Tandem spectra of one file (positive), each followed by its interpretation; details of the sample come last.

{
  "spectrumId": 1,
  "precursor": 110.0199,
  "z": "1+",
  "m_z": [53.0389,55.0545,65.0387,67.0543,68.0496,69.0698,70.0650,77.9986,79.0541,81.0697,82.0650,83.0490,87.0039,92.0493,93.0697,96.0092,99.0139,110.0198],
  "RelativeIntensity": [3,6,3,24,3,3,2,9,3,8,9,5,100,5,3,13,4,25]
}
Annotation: No annotation. tR 5.8 min.

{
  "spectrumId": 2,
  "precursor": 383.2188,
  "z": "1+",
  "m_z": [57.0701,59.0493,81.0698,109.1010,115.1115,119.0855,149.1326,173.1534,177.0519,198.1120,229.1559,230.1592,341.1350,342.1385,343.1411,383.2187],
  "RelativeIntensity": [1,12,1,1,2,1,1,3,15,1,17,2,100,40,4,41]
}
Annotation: Likely formula C22H32O4 ([M+Na]+, ion C22H32NaO4+). Much of the strong signal is not assigned to this ion. tR 5.8 min.

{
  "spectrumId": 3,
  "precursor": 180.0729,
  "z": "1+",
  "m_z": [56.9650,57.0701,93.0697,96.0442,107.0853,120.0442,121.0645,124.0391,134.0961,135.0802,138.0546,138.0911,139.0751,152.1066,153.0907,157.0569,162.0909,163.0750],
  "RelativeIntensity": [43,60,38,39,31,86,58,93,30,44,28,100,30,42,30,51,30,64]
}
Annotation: Small ions: 134.0961 C9H12N+, 107.0853 C8H11+, 96.0442 C5H6NO+, 57.0701 C4H9+. tR 5.8 min.

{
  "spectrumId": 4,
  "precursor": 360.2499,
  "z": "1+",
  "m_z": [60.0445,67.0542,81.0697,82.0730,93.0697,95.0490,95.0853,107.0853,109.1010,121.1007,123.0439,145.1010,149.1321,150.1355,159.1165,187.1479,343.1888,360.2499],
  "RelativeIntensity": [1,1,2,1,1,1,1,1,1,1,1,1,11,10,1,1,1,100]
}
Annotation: Best ion formula, uncertain: C20H35NNaO3+. This ion alone may not settle the call. tR 5.9 min.
Annotated peaks: 60.0445 = C2H6NO+ | 67.0542 = C5H7+ | 81.0697 = C6H9+ | 93.0697 = C7H9+ | 95.0490 = C6H7O+ | 95.0853 = C7H11+ | 107.0853 = C8H11+ | 109.1010 = C8H13+ | 121.1007 = C9H13+ | 123.0439 = C7H7O2+ | 145.1010 = C11H13+ | 149.1321 = C11H17+ | 159.1165 = C12H15+ | 187.1479 = C14H19+ | 360.2499 = precursor

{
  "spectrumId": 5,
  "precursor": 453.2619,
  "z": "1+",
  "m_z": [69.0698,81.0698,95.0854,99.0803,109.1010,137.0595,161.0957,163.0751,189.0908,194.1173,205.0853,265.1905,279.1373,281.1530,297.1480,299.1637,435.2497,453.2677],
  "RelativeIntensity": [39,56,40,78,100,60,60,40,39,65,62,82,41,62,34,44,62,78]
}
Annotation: Formula candidates: C22H38N4O4P+ (score 0.08, explains 96%). Small ions: 137.0595 C8H9O2+, 109.1010 C8H13+, 99.0803 C6H11O+, 95.0854 C7H11+, 81.0698 C6H9+, 69.0698 C5H9+. tR 5.9 min.

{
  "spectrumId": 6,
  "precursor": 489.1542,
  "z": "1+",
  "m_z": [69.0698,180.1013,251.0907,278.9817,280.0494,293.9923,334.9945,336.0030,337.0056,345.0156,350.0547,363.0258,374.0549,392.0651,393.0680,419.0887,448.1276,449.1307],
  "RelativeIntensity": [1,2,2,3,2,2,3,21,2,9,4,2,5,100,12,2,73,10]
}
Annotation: Unknown. tR 5.9 min.

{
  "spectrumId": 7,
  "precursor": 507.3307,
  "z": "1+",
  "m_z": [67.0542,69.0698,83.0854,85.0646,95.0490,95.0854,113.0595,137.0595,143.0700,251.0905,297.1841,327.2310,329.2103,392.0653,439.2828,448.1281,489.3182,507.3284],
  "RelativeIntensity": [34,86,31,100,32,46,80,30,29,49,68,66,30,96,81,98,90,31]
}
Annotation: Likely formula C29H46O7 ([M+H]+, ion C29H47O7+). tR 5.9 min.
Annotated peaks: 67.0542 = C5H7+ | 69.0698 = C5H9+ | 83.0854 = C6H11+ | 85.0646 = C5H9O+ | 95.0490 = C6H7O+ | 95.0854 = C7H11+ | 113.0595 = C6H9O2+ | 137.0595 = C8H9O2+ | 143.0700 = C7H11O3+ | 251.0905 = C13H15O5+ | 327.2310 = C22H31O2+ | 329.2103 = C21H29O3+ | 439.2828 = C28H39O4+ (loss of CH8O3) | 507.3284 = precursor

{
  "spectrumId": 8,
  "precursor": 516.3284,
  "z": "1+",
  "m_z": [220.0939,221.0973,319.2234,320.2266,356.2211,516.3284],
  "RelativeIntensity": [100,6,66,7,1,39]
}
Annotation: Likely formula C28H47NO6 ([M+Na]+, ion C28H47NNaO6+). tR 5.9 min.
Annotated peaks: 220.0939 = C10H15NNaO3+ | 319.2234 = C18H32NaO3+ | 516.3284 = precursor

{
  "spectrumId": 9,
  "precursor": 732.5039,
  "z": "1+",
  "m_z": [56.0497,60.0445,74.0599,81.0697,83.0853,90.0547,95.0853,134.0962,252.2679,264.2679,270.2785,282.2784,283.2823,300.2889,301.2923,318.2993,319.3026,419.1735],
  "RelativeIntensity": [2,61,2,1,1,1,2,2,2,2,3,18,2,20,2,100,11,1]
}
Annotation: Formula candidates: C42H70NO9+ (score 0.60, explains 85%). If right, neutral C42H69NO9, [M+H]+. Under C42H70NO9+: peaks explained: 318.2993 C18H40NO3+, 300.2889 C18H38NO2+, 282.2784 C18H36NO+, 60.0445 C2H6NO+. tR 5.9 min.

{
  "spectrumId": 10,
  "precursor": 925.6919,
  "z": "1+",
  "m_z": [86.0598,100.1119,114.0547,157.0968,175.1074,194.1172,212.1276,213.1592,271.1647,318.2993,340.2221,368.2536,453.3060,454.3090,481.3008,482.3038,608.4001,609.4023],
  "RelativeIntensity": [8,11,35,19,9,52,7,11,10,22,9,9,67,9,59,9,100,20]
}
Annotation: Small ions: 157.0968 C7H13N2O2+, 114.0547 C5H8NO2+, 100.1119 C6H14N+, 86.0598 C4H8NO+. tR 5.9 min.

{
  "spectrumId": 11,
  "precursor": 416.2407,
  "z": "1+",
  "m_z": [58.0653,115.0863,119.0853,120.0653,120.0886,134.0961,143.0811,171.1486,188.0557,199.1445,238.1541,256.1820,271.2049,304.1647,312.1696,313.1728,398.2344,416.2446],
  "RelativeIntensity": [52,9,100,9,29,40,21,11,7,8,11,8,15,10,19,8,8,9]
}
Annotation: Likely formula C24H33NO5 ([M+H]+, ion C24H34NO5+). tR 5.9 min.
Annotated peaks: 58.0653 = C3H8N+ | 119.0853 = C9H11+ | 120.0653 = C4H10NO3+ | 134.0961 = C9H12N+ | 188.0557 = C7H10NO5+ | 271.2049 = C19H27O+ | 416.2446 = precursor

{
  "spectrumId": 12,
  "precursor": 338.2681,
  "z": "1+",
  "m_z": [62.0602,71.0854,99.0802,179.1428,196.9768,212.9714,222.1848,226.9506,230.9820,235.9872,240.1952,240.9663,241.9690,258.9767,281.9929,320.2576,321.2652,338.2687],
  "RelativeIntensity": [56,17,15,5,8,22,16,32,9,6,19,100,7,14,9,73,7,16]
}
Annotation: The ion is C20H36NO3+. tR 5.9 min.
Annotated peaks: 62.0602 = C2H8NO+ | 71.0854 = C5H11+ | 99.0802 = C6H11O+ | 179.1428 = C12H19O+ | 222.1848 = C14H24NO+ | 240.1952 = C14H26NO2+ (loss of C6H10O) | 320.2576 = C20H34NO2+ (loss of H2O) | 338.2687 = precursor

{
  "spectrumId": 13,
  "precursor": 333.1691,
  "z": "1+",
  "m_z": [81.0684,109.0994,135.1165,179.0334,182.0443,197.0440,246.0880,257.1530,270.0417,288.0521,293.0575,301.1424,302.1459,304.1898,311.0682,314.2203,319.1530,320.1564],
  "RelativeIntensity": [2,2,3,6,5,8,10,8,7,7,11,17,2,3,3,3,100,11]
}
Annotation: Formula candidates: C19H25O5+ (score 0.58, explains 56%). Under C19H25O5+: main product ions: 319.1530 C18H23O5+, 301.1424 C18H21O4+, 257.1530 C17H21O2+, 197.0440 C9H9O5+, 179.0334 C9H7O4+. Precursor loses CH4O to 301.1424. tR 5.9 min.

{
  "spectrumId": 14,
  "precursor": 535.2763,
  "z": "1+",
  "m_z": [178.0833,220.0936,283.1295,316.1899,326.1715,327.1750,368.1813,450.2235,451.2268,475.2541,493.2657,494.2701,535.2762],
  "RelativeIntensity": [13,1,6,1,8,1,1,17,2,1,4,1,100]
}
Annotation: Likely formula C29H40N2O6 ([M+Na]+, ion C29H40N2NaO6+). tR 5.9 min.
Annotated peaks: 178.0833 = C8H13NNaO2+ | 220.0936 = C10H15NNaO3+ | 283.1295 = C16H20NaO3+ | 326.1715 = C18H25NNaO3+ | 368.1813 = C20H27NNaO4+ | 450.2235 = C25H33NNaO5+ (loss of C4H7NO) | 475.2541 = C27H36N2NaO4+ (loss of C2H4O2) | 493.2657 = C27H38N2NaO5+ (loss of C2H2O) | 535.2762 = precursor

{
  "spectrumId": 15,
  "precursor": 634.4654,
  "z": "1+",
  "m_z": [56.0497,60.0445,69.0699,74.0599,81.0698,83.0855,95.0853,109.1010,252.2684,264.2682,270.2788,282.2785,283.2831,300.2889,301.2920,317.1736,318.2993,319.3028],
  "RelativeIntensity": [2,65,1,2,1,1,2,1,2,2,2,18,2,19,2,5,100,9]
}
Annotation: Best ion formula, uncertain: C37H64NO7+. tR 5.9 min.
Annotated peaks: 60.0445 = C2H6NO+ | 282.2785 = C18H36NO+ | 300.2889 = C18H38NO2+ | 317.1736 = C19H25O4+ | 318.2993 = C18H40NO3+

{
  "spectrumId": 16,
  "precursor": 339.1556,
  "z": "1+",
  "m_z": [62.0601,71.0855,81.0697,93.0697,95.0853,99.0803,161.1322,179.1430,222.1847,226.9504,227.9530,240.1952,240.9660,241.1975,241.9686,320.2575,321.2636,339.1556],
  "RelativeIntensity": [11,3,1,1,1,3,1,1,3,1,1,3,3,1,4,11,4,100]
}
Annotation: Small ions: 161.1322 C12H17+, 99.0803 C6H11O+, 95.0853 C7H11+, 93.0697 C7H9+, 81.0697 C6H9+, 71.0855 C5H11+, 62.0601 C2H8NO+. tR 5.9 min.

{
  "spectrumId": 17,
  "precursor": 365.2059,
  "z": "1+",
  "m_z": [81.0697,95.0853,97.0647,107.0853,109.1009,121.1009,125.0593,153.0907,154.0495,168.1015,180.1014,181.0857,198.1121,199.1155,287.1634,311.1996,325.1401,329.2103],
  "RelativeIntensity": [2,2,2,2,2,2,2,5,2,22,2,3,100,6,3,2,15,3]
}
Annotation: Formula candidates: C19H29N2O5+ (score 0.17, explains 77%). tR 5.9 min.

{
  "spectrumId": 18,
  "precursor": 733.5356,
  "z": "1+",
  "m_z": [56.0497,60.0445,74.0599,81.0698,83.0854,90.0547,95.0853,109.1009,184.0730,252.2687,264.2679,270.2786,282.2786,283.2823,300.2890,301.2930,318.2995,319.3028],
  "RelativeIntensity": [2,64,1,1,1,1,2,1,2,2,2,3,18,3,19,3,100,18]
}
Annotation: Formula candidates: C42H73N2O8+ (score 0.15, explains 85%). Small ions: 60.0445 C2H6NO+. tR 5.9 min.

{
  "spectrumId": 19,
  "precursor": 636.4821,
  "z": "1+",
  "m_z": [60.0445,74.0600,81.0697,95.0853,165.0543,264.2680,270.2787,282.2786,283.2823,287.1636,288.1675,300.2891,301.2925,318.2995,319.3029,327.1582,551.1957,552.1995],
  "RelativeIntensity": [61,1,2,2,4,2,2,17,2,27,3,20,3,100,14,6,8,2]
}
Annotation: Likely formula C37H65NO7 ([M+H]+, ion C37H66NO7+). tR 6.0 min.
Annotated peaks: 60.0445 = C2H6NO+ | 282.2786 = C18H36NO+ | 287.1636 = C18H23O3+ | 300.2891 = C18H38NO2+ | 318.2995 = C18H40NO3+ | 327.1582 = C20H23O4+

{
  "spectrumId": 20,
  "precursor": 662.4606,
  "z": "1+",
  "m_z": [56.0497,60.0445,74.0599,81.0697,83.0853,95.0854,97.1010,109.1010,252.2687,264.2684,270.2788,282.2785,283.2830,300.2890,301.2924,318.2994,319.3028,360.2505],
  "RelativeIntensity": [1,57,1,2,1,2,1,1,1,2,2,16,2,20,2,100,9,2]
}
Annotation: Formula candidates: C38H64NO8+ (score 0.85, explains 88%). If right, neutral C38H63NO8, [M+H]+. Under C38H64NO8+: fragment formulas: 318.2994 C18H40NO3+, 300.2890 C18H38NO2+, 282.2785 C18H36NO+, 60.0445 C2H6NO+. tR 6.0 min.

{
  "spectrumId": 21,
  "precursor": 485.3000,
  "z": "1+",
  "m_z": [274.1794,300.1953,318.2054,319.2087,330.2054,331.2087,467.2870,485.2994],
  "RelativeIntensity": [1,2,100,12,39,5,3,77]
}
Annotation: Likely formula C28H40N2O5 ([M+H]+, ion C28H41N2O5+). tR 6.0 min.
Possible structures for C28H40N2O5 [M+H]+ (probability): CCC1CN2CCc3cc(OC)c(OC)c(O)c3C2CC1CC1NCCC2CC(=O)C(OC)=CC21 (in silico) 0.08 | CCC1CN2CCc3c(cc(OC)c(OC)c3O)C2CC1CC1NCCC2CC(=O)C(OC)=CC21 (in silico) 0.06 | something else 0.86
Annotated peaks: 318.2054 = C19H28NO3+ | 330.2054 = C20H28NO3+ | 485.2994 = precursor

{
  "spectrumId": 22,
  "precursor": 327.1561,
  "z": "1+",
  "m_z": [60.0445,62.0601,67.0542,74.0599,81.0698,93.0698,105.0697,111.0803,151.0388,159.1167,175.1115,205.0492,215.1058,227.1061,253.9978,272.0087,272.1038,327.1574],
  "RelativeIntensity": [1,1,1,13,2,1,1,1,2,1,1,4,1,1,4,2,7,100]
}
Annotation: Likely formula C18H24O4 ([M+Na]+, ion C18H24NaO4+). tR 6.0 min.

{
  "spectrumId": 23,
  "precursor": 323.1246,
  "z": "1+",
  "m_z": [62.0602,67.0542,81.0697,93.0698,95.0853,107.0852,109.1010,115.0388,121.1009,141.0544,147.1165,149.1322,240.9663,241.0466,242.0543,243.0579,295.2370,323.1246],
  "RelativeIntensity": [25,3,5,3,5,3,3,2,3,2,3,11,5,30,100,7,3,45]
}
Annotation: Likely formula C18H20O4 ([M+Na]+, ion C18H20NaO4+). tR 6.0 min.
Annotated peaks: 81.0697 = C6H9+ | 95.0853 = C7H11+ | 149.1322 = C11H17+ | 241.0466 = C12H10NaO4+ (loss of C6H10) | 242.0543 = C12H11NaO4+• | 323.1246 = precursor

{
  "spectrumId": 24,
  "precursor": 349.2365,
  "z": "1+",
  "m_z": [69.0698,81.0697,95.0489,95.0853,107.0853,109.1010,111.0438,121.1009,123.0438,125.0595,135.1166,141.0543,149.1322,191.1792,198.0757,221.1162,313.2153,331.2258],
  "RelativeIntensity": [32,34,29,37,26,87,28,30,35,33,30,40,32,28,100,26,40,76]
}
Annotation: Likely formula C21H32O4 ([M+H]+, ion C21H33O4+). Class: Prenol lipids. tR 6.0 min.
Annotated peaks: 69.0698 = C5H9+ | 81.0697 = C6H9+ | 95.0489 = C6H7O+ | 95.0853 = C7H11+ | 107.0853 = C8H11+ | 109.1010 = C8H13+ | 111.0438 = C6H7O2+ | 121.1009 = C9H13+ | 123.0438 = C7H7O2+ | 125.0595 = C7H9O2+ | 135.1166 = C10H15+ | 141.0543 = C7H9O3+ | 149.1322 = C11H17+ | 191.1792 = C14H23+ | 221.1162 = C13H17O3+ | 313.2153 = C21H29O2+ (loss of 2 H2O) | 331.2258 = C21H31O3+ (loss of H2O)

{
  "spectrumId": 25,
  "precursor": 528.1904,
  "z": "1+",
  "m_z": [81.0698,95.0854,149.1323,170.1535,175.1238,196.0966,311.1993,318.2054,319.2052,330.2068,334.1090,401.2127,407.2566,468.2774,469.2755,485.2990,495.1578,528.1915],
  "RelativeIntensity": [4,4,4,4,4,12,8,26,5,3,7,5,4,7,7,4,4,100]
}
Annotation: Best ion formula, uncertain: C29H24FN7NaO+. This scan alone may not settle the call. tR 6.0 min.

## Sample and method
Species: Alternaria
Mass spectrometer: Q Exactive
Time: 3 weeks
Method: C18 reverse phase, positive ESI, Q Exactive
Material: fungal culture extract
Extract: ethyl acetate
Dataset: Chemical and Genetic Fungal Diversity
Accession: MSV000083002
